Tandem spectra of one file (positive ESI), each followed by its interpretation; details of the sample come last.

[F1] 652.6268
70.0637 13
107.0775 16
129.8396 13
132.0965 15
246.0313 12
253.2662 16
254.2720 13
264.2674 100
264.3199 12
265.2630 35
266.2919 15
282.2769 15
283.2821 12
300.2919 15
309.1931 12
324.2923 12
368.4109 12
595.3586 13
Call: Ion formula probably C41H82NO4+. A better scan would help confirm this. Observed at 632 s.

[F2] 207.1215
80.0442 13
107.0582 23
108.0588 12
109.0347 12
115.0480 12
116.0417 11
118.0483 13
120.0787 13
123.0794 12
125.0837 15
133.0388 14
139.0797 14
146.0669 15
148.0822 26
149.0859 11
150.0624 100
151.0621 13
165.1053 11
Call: Not annotated. Observed at 635 s.

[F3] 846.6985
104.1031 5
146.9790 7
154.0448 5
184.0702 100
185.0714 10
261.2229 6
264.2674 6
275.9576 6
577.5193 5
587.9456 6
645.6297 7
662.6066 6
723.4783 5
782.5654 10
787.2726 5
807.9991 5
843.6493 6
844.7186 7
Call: Ion formula probably C48H97NO8P+. Observed at 542 s.

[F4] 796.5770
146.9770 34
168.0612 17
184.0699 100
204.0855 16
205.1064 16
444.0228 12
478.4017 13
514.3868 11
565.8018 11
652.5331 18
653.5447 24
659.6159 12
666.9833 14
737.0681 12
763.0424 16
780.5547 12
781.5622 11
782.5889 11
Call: Ion formula probably C45H83NO8P+. A better scan would help confirm this. Observed at 481 s.

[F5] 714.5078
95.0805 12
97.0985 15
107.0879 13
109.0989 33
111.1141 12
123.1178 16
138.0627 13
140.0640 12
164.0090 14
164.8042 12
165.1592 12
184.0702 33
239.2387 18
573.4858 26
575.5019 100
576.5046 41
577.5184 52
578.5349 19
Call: Composition C39H73NO8P+; not identified further. Observed at 495 s.

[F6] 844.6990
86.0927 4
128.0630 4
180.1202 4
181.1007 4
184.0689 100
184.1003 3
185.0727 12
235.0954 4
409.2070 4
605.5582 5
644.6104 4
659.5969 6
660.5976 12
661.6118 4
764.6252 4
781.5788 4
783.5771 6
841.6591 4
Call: Ion formula probably C48H96N2O7P+. The selected precursor is its M+1 isotope peak. Observed at 549 s.

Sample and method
Mass spectrometer: maXis
Study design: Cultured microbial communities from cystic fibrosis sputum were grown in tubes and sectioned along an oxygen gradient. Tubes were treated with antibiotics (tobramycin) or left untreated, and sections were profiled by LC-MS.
Run type: blank
Dataset: 3D WinCF Tubes
